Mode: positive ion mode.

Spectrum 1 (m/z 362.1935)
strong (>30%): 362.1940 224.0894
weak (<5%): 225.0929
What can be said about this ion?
Tentative composition C18H29NNaO5+. This scan alone may not settle the call. (p = 0.77). It comes off at 4.9 min.
Peak formulas, by exact mass: m/z 224.0894 C9H15NNaO4+ | m/z 362.1940 C18H29NNaO5+ precursor

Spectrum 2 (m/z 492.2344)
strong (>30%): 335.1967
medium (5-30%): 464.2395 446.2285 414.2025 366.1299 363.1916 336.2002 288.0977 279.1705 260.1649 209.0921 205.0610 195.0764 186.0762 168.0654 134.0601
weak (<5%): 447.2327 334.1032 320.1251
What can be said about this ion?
Ion C24H34N3O8+, likely [M+H]+ of C24H33N3O8; structure open. (p = 0.82). It comes off at 4.6 min.
Peak formulas, by exact mass: m/z 134.0601 C8H8NO+ | m/z 168.0654 C8H10NO3+ | m/z 186.0762 C8H12NO4+ | m/z 195.0764 C9H11N2O3+ | m/z 205.0610 C10H9N2O3+ | m/z 209.0921 C10H13N2O3+ | m/z 260.1649 C16H22NO2+ | m/z 279.1705 C15H23N2O3+ | m/z 288.0977 C14H14N3O4+ | m/z 320.1251 C15H18N3O5+ | m/z 334.1032 C15H16N3O6+ | m/z 335.1967 C18H27N2O4+ | m/z 363.1916 C19H27N2O5+ | m/z 366.1299 C16H20N3O7+ | m/z 414.2025 C22H28N3O5+ (C2H6O3 lost) | m/z 446.2285 C23H32N3O6+ (CH2O2 lost) | m/z 464.2395 C23H34N3O7+ (CO lost)

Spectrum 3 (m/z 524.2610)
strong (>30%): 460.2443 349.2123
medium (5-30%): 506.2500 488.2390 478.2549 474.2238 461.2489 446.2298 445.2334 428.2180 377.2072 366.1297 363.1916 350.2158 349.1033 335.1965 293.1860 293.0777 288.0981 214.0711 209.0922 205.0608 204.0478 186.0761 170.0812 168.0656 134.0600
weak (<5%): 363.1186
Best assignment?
Ion C25H38N3O9+, likely [M+H]+ of C25H37N3O9; structure open. (p = 0.81). It comes off at 4.9 min.
Peak formulas, by exact mass: m/z 134.0600 C8H8NO+ | m/z 168.0656 C8H10NO3+ | m/z 170.0812 C8H12NO3+ | m/z 186.0761 C8H12NO4+ | m/z 205.0608 C10H9N2O3+ | m/z 209.0922 C10H13N2O3+ | m/z 214.0711 C9H12NO5+ | m/z 288.0981 C14H14N3O4+ | m/z 293.0777 C13H13N2O6+ | m/z 293.1860 C16H25N2O3+ | m/z 335.1965 C18H27N2O4+ | m/z 349.1033 C16H17N2O7+ | m/z 349.2123 C19H29N2O4+ | m/z 363.1186 C17H19N2O7+ | m/z 363.1916 C19H27N2O5+ | m/z 366.1297 C16H20N3O7+ | m/z 377.2072 C20H29N2O5+ | m/z 428.2180 C23H30N3O5+ (C2H8O4 lost) | m/z 445.2334 C24H33N2O6+ (CH5NO3 lost) | m/z 446.2298 C23H32N3O6+ (C2H6O3 lost) | m/z 460.2443 C24H34N3O6+ (CH2O2 + H2O lost) | m/z 474.2238 C24H32N3O7+ (CH6O2 lost) | m/z 478.2549 C24H36N3O7+ (CH2O2 lost) | m/z 488.2390 C25H34N3O7+ (2 H2O lost) | m/z 506.2500 C25H36N3O8+ (H2O lost)

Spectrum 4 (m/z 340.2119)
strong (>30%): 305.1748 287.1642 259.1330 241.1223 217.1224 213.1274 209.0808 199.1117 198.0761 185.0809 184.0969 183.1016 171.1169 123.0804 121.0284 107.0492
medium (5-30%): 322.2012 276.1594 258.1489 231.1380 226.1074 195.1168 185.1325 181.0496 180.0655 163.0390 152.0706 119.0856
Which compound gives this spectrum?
The ion is C18H30NO5+. (p = 0.99). It comes off at 4.8 min.
Peak formulas, by exact mass: m/z 107.0492 C7H7O+ | m/z 119.0856 C9H11+ | m/z 121.0284 C7H5O2+ | m/z 123.0804 C8H11O+ | m/z 152.0706 C8H10NO2+ | m/z 163.0390 C9H7O3+ | m/z 171.1169 C13H15+ | m/z 180.0655 C9H10NO3+ | m/z 181.0496 C9H9O4+ | m/z 183.1016 C10H15O3+ | m/z 184.0969 C9H14NO3+ | m/z 185.0809 C9H13O4+ | m/z 185.1325 C14H17+ | m/z 195.1168 C15H15+ | m/z 198.0761 C9H12NO4+ | m/z 209.0808 C11H13O4+ | m/z 213.1274 C15H17O+ | m/z 226.1074 C11H16NO4+ | m/z 231.1380 C15H19O2+ | m/z 241.1223 C16H17O2+ (C2H13NO3 lost) | m/z 258.1489 C16H20NO2+ (C2H10O3 lost) | m/z 259.1330 C16H19O3+ (C2H11NO2 lost) | m/z 276.1594 C16H22NO3+ (C2H8O2 lost) | m/z 287.1642 C18H23O3+ (2 H2O + NH3 lost) | m/z 305.1748 C18H25O4+ (H2O + NH3 lost) | m/z 322.2012 C18H28NO4+ (H2O lost)

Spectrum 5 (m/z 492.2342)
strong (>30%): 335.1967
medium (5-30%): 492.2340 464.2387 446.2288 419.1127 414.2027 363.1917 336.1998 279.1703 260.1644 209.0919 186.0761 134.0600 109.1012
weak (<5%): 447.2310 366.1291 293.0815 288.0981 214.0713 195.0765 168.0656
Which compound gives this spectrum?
Ion C24H34N3O8+, likely [M+H]+ of C24H33N3O8; structure open. (p = 0.82). It comes off at 4.5 min.
Peak formulas, by exact mass: m/z 109.1012 C8H13+ | m/z 134.0600 C8H8NO+ | m/z 168.0656 C8H10NO3+ | m/z 186.0761 C8H12NO4+ | m/z 195.0765 C9H11N2O3+ | m/z 209.0919 C10H13N2O3+ | m/z 214.0713 C9H12NO5+ | m/z 260.1644 C16H22NO2+ | m/z 279.1703 C15H23N2O3+ | m/z 288.0981 C14H14N3O4+ | m/z 335.1967 C18H27N2O4+ | m/z 363.1917 C19H27N2O5+ | m/z 366.1291 C16H20N3O7+ | m/z 414.2027 C22H28N3O5+ (C2H6O3 lost) | m/z 446.2288 C23H32N3O6+ (CH2O2 lost) | m/z 464.2387 C23H34N3O7+ (CO lost) | m/z 492.2340 C24H34N3O8+ precursor

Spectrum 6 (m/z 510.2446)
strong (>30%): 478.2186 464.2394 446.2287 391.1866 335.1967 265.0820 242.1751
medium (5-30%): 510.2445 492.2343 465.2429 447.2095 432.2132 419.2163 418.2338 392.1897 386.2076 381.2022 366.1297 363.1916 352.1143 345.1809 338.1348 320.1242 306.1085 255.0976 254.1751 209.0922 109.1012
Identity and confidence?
Ion C24H36N3O9+, likely [M+H]+ of C24H35N3O9; structure open. (p = 0.83). It comes off at 4.9 min.
Peak formulas, by exact mass: m/z 109.1012 C8H13+ | m/z 209.0922 C10H13N2O3+ | m/z 242.1751 C13H24NO3+ | m/z 254.1751 C14H24NO3+ | m/z 255.0976 C11H15N2O5+ | m/z 265.0820 C12H13N2O5+ | m/z 306.1085 C14H16N3O5+ | m/z 320.1242 C15H18N3O5+ | m/z 335.1967 C18H27N2O4+ | m/z 338.1348 C15H20N3O6+ | m/z 345.1809 C19H25N2O4+ | m/z 352.1143 C15H18N3O7+ | m/z 363.1916 C19H27N2O5+ | m/z 366.1297 C16H20N3O7+ | m/z 381.2022 C19H29N2O6+ | m/z 386.2076 C21H28N3O4+ | m/z 391.1866 C20H27N2O6+ | m/z 418.2338 C22H32N3O5+ (C2H4O4 lost) | m/z 419.2163 C22H31N2O6+ (C2H5NO3 lost) | m/z 432.2132 C22H30N3O6+ (C2H6O3 lost) | m/z 446.2287 C23H32N3O6+ (CH2O2 + H2O lost) | m/z 464.2394 C23H34N3O7+ (CH2O2 lost) | m/z 478.2186 C23H32N3O8+ (CH4O lost) | m/z 492.2343 C24H34N3O8+ (H2O lost) | m/z 510.2445 C24H36N3O9+ precursor

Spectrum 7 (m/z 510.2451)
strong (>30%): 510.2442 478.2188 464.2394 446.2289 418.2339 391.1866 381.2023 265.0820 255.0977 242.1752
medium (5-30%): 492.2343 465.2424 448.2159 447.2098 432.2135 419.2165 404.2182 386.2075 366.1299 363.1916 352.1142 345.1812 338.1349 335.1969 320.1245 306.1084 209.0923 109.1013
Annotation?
Ion C24H36N3O9+, likely [M+H]+ of C24H35N3O9; structure open. (p = 0.82). It comes off at 4.9 min.
Peak formulas, by exact mass: m/z 109.1013 C8H13+ | m/z 209.0923 C10H13N2O3+ | m/z 242.1752 C13H24NO3+ | m/z 255.0977 C11H15N2O5+ | m/z 265.0820 C12H13N2O5+ | m/z 306.1084 C14H16N3O5+ | m/z 320.1245 C15H18N3O5+ | m/z 335.1969 C18H27N2O4+ | m/z 338.1349 C15H20N3O6+ | m/z 345.1812 C19H25N2O4+ | m/z 352.1142 C15H18N3O7+ | m/z 363.1916 C19H27N2O5+ | m/z 366.1299 C16H20N3O7+ | m/z 381.2023 C19H29N2O6+ | m/z 386.2075 C21H28N3O4+ | m/z 391.1866 C20H27N2O6+ | m/z 404.2182 C21H30N3O5+ | m/z 418.2339 C22H32N3O5+ (C2H4O4 lost) | m/z 419.2165 C22H31N2O6+ (C2H5NO3 lost) | m/z 432.2135 C22H30N3O6+ (C2H6O3 lost) | m/z 446.2289 C23H32N3O6+ (CH2O2 + H2O lost) | m/z 464.2394 C23H34N3O7+ (CH2O2 lost) | m/z 478.2188 C23H32N3O8+ (CH4O lost) | m/z 492.2343 C24H34N3O8+ (H2O lost) | m/z 510.2442 C24H36N3O9+ precursor

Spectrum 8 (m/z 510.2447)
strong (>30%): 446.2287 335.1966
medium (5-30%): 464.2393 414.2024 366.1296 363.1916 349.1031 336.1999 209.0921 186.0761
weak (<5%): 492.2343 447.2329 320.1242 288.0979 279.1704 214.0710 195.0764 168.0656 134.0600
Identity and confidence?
Ion C24H36N3O9+, likely [M+H]+ of C24H35N3O9; structure open. Class: Carboxylic acids and derivatives. (p = 0.84). It comes off at 4.6 min.
Peak formulas, by exact mass: m/z 134.0600 C8H8NO+ | m/z 168.0656 C8H10NO3+ | m/z 186.0761 C8H12NO4+ | m/z 195.0764 C9H11N2O3+ | m/z 209.0921 C10H13N2O3+ | m/z 214.0710 C9H12NO5+ | m/z 279.1704 C15H23N2O3+ | m/z 288.0979 C14H14N3O4+ | m/z 320.1242 C15H18N3O5+ | m/z 335.1966 C18H27N2O4+ | m/z 349.1031 C16H17N2O7+ | m/z 363.1916 C19H27N2O5+ | m/z 366.1296 C16H20N3O7+ | m/z 414.2024 C22H28N3O5+ (C2H8O4 lost) | m/z 446.2287 C23H32N3O6+ (CH2O2 + H2O lost) | m/z 464.2393 C23H34N3O7+ (CH2O2 lost) | m/z 492.2343 C24H34N3O8+ (H2O lost)

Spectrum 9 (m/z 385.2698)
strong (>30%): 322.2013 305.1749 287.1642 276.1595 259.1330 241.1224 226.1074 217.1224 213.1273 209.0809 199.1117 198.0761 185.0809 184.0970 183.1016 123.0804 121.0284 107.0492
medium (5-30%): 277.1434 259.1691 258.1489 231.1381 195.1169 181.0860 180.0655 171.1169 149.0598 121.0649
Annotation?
Tentative composition C20H37N2O5+. This scan alone may not settle the call. (p = 0.76). It comes off at 4.8 min.
Peak formulas, by exact mass: m/z 107.0492 C7H7O+ | m/z 121.0284 C7H5O2+ | m/z 121.0649 C8H9O+ | m/z 123.0804 C8H11O+ | m/z 149.0598 C9H9O2+ | m/z 171.1169 C13H15+ | m/z 180.0655 C9H10NO3+ | m/z 181.0860 C10H13O3+ | m/z 183.1016 C10H15O3+ | m/z 184.0970 C9H14NO3+ | m/z 185.0809 C9H13O4+ | m/z 195.1169 C15H15+ | m/z 198.0761 C9H12NO4+ | m/z 199.1117 C14H15O+ | m/z 209.0809 C11H13O4+ | m/z 226.1074 C11H16NO4+ | m/z 259.1691 C17H23O2+ | m/z 322.2013 C18H28NO4+ (C2H9NO lost)

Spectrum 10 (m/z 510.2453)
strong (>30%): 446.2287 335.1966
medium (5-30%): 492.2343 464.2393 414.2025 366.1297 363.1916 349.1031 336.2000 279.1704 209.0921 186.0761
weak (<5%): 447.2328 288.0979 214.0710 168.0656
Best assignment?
Ion C24H36N3O9+, likely [M+H]+ of C24H35N3O9; structure open. Class: Carboxylic acids and derivatives. (p = 0.84). It comes off at 4.5 min.
Peak formulas, by exact mass: m/z 168.0656 C8H10NO3+ | m/z 186.0761 C8H12NO4+ | m/z 209.0921 C10H13N2O3+ | m/z 214.0710 C9H12NO5+ | m/z 279.1704 C15H23N2O3+ | m/z 288.0979 C14H14N3O4+ | m/z 335.1966 C18H27N2O4+ | m/z 349.1031 C16H17N2O7+ | m/z 363.1916 C19H27N2O5+ | m/z 366.1297 C16H20N3O7+ | m/z 414.2025 C22H28N3O5+ (C2H8O4 lost) | m/z 446.2287 C23H32N3O6+ (CH2O2 + H2O lost) | m/z 464.2393 C23H34N3O7+ (CH2O2 lost) | m/z 492.2343 C24H34N3O8+ (H2O lost)

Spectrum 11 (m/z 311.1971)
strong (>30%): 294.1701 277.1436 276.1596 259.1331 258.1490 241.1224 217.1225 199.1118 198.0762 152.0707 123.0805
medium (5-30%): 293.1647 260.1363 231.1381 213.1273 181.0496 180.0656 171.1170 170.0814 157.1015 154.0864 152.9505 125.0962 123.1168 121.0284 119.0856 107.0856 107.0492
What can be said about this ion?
Ion C16H27N2O4+, likely [M+NH4]+ of C16H23NO4; structure open. (p = 0.99). It comes off at 4.6 min.
Candidates for C16H23NO4 [M+NH4]+, with the chance of each: Streptimidone, C=CC(C)=CC(C)C(=O)CC(O)CC1CC(=O)NC(=O)C1: 0.10 | C=CC(C)=CC(C)C(=O)C=CCC(CC(N)=O)CC(=O)O: 0.04 | none of these: 0.86
Peak formulas, by exact mass: m/z 107.0492 C7H7O+ | m/z 107.0856 C8H11+ | m/z 119.0856 C9H11+ | m/z 121.0284 C7H5O2+ | m/z 123.0805 C8H11O+ | m/z 123.1168 C9H15+ | m/z 125.0962 C8H13O+ | m/z 152.0707 C8H10NO2+ | m/z 154.0864 C8H12NO2+ | m/z 157.1015 C12H13+ | m/z 170.0814 C8H12NO3+ | m/z 171.1170 C13H15+ | m/z 180.0656 C9H10NO3+ | m/z 181.0496 C9H9O4+ | m/z 198.0762 C9H12NO4+ | m/z 199.1118 C14H15O+ | m/z 213.1273 C15H17O+ (CH10N2O3 lost) | m/z 217.1225 C14H17O2+ (C2H10N2O2 lost) | m/z 231.1381 C15H19O2+ (CH8N2O2 lost) | m/z 258.1490 C16H20NO2+ (2 H2O + NH3 lost) | m/z 276.1596 C16H22NO3+ (H2O + NH3 lost) | m/z 294.1701 C16H24NO4+ (NH3 lost)

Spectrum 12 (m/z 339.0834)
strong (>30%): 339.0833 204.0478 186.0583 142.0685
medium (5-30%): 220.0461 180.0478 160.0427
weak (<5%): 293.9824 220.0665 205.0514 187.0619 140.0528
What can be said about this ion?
[M+H]+ of C15H18N2O3S2; a weak lead is Thiazostatin B, CN1C(C2CSC(c3ccccc3O)=N2)SCC1(C)C(=O)O or something close to it. Class: Carboxylic acids and derivatives. (p = 0.50). It comes off at 4.5 min.
Peak formulas, by exact mass: m/z 140.0528 C7H10NS+ | m/z 142.0685 C7H12NS+ | m/z 160.0427 C6H10NO2S+ | m/z 180.0478 C9H10NOS+ | m/z 186.0583 C8H12NO2S+ | m/z 204.0478 C11H10NOS+ | m/z 220.0461 C8H14NO2S2+ | m/z 339.0833 C15H19N2O3S2+ precursor

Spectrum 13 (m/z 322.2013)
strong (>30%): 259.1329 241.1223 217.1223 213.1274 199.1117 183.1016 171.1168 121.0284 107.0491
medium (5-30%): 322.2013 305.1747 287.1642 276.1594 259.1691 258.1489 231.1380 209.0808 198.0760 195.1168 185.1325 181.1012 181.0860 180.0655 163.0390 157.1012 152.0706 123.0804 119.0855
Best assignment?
Ion C18H28NO4+, likely [M+H]+ of C18H27NO4; structure open. (p = 0.76). It comes off at 4.8 min.
Candidates for C18H27NO4 [M+H]+, with the chance of each: C=CC(C)=CC(C)C(=O)C=CCC(CC(N)=O)CC(=O)OCC (in silico): 0.10 | none of these: 0.90
Peak formulas, by exact mass: m/z 107.0491 C7H7O+ | m/z 119.0855 C9H11+ | m/z 121.0284 C7H5O2+ | m/z 123.0804 C8H11O+ | m/z 152.0706 C8H10NO2+ | m/z 157.1012 C12H13+ | m/z 163.0390 C9H7O3+ | m/z 171.1168 C13H15+ | m/z 180.0655 C9H10NO3+ | m/z 181.0860 C10H13O3+ | m/z 183.1016 C10H15O3+ | m/z 185.1325 C14H17+ | m/z 195.1168 C15H15+ | m/z 198.0760 C9H12NO4+ | m/z 209.0808 C11H13O4+ | m/z 213.1274 C15H17O+ | m/z 217.1223 C14H17O2+ | m/z 231.1380 C15H19O2+ (C3H9NO2 lost) | m/z 241.1223 C16H17O2+ (C2H11NO2 lost) | m/z 258.1489 C16H20NO2+ (C2H8O2 lost) | m/z 259.1329 C16H19O3+ (C2H9NO lost) | m/z 259.1691 C17H23O2+ (CH5NO2 lost) | m/z 276.1594 C16H22NO3+ (C2H6O lost) | m/z 287.1642 C18H23O3+ (H2O + NH3 lost) | m/z 305.1747 C18H25O4+ (NH3 lost) | m/z 322.2013 C18H28NO4+ precursor

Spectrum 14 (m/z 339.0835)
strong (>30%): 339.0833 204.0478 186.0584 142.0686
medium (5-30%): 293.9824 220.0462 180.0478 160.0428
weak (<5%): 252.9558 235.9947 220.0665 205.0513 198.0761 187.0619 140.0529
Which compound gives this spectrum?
[M+H]+ of C15H18N2O3S2; a weak lead is Thiazostatin B, CN1C(C2CSC(c3ccccc3O)=N2)SCC1(C)C(=O)O or something close to it. Class: Carboxylic acids and derivatives. (p = 0.50). It comes off at 4.6 min.
Peak formulas, by exact mass: m/z 140.0529 C7H10NS+ | m/z 142.0686 C7H12NS+ | m/z 160.0428 C6H10NO2S+ | m/z 180.0478 C9H10NOS+ | m/z 186.0584 C8H12NO2S+ | m/z 204.0478 C11H10NOS+ | m/z 220.0462 C8H14NO2S2+ | m/z 339.0833 C15H19N2O3S2+ precursor

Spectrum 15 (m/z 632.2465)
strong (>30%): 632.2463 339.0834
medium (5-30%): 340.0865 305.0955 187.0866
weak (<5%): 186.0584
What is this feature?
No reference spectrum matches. Candidate ion formulas, none certain: C31H42N3O7S2+ (100% of fragment height). It comes off at 4.6 min.

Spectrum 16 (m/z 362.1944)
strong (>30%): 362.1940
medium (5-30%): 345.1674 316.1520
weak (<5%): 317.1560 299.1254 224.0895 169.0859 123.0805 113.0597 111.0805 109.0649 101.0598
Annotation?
Tentative composition C18H29NNaO5+. (p = 0.68). It comes off at 4.7 min.
Candidates for C18H29NO5 [M+Na]+, with the chance of each: CCOC1OC(C(=O)N2CCOCC2)=CC(C2CC2)C1CCCO: 0.38 | none of these: 0.62
Peak formulas, by exact mass: m/z 101.0598 C5H9O2+ | m/z 109.0649 C7H9O+ | m/z 111.0805 C7H11O+ | m/z 113.0597 C6H9O2+ | m/z 123.0805 C8H11O+ | m/z 169.0859 C9H13O3+ | m/z 224.0895 C9H15NNaO4+ | m/z 316.1520 C16H23NNaO4+ (C2H6O lost) | m/z 345.1674 C18H26NaO5+ (NH3 lost) | m/z 362.1940 C18H29NNaO5+ precursor

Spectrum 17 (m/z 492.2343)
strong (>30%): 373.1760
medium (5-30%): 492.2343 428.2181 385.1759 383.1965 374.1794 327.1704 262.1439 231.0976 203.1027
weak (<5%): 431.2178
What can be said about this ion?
Ion C24H34N3O8+, likely [M+H]+ of C24H33N3O8; structure open. Class: Carboxylic acids and derivatives. (p = 0.88). It comes off at 4.9 min.
Peak formulas, by exact mass: m/z 203.1027 C8H15N2O4+ | m/z 231.0976 C9H15N2O5+ | m/z 262.1439 C15H20NO3+ | m/z 327.1704 C19H23N2O3+ | m/z 373.1760 C20H25N2O5+ | m/z 383.1965 C22H27N2O4+ | m/z 385.1759 C21H25N2O5+ | m/z 428.2181 C23H30N3O5+ (CH2O2 + H2O lost) | m/z 431.2178 C23H31N2O6+ (CH3NO2 lost) | m/z 492.2343 C24H34N3O8+ precursor

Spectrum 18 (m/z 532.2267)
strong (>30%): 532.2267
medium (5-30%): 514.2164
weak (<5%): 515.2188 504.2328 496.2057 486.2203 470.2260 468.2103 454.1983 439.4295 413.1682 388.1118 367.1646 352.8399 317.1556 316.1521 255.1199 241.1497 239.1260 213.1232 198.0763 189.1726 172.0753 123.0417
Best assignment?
Ion C24H35N3NaO9+, likely [M+Na]+ of C24H35N3O9; structure open. Class: Carboxylic acids and derivatives. This ion alone may not settle the call. (p = 0.78). It comes off at 4.6 min.
Peak formulas, by exact mass: m/z 123.0417 C5H8NaO2+ | m/z 172.0753 C11H10NO+ | m/z 198.0763 C9H12NO4+ | m/z 213.1232 C10H17N2O3+ | m/z 239.1260 C11H20NaO4+ | m/z 388.1118 C16H19N3NaO7+ | m/z 413.1682 C20H26N2NaO6+ | m/z 454.1983 C24H28N3O6+ (H7NaO3 lost) | m/z 468.2103 C23H31N3NaO6+ (CH2O2 + H2O lost) | m/z 470.2260 C23H33N3NaO6+ (CH2O3 lost) | m/z 486.2203 C23H33N3NaO7+ (CH2O2 lost) | m/z 504.2328 C23H35N3NaO8+ (CO lost) | m/z 514.2164 C24H33N3NaO8+ (H2O lost) | m/z 532.2267 C24H35N3NaO9+ precursor

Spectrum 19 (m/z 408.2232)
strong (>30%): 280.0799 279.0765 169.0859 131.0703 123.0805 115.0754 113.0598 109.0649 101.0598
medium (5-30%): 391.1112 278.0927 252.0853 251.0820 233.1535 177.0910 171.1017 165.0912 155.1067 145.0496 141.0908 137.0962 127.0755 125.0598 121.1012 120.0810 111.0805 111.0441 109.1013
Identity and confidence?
Ion C18H34NO9+, likely [M+NH4]+ of C18H30O9; structure open. (p = 0.74). It comes off at 4.6 min.
Peak formulas, by exact mass: m/z 101.0598 C5H9O2+ | m/z 109.0649 C7H9O+ | m/z 109.1013 C8H13+ | m/z 111.0441 C6H7O2+ | m/z 111.0805 C7H11O+ | m/z 113.0598 C6H9O2+ | m/z 115.0754 C6H11O2+ | m/z 121.1012 C9H13+ | m/z 123.0805 C8H11O+ | m/z 125.0598 C7H9O2+ | m/z 127.0755 C7H11O2+ | m/z 131.0703 C6H11O3+ | m/z 137.0962 C9H13O+ | m/z 141.0908 C8H13O2+ | m/z 145.0496 C6H9O4+ | m/z 155.1067 C9H15O2+ | m/z 165.0912 C10H13O2+ | m/z 169.0859 C9H13O3+ | m/z 171.1017 C9H15O3+ | m/z 177.0910 C11H13O2+ | m/z 233.1535 C15H21O2+

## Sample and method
Sample origin: Streptomyces sp.
Acquired on: Q Exactive
Run details: material: culture extract; time: 14 days; medium: ISP-2 agar; method: C18 reversed phase, positive mode DDA, Q Exactive; extract: methanol
Data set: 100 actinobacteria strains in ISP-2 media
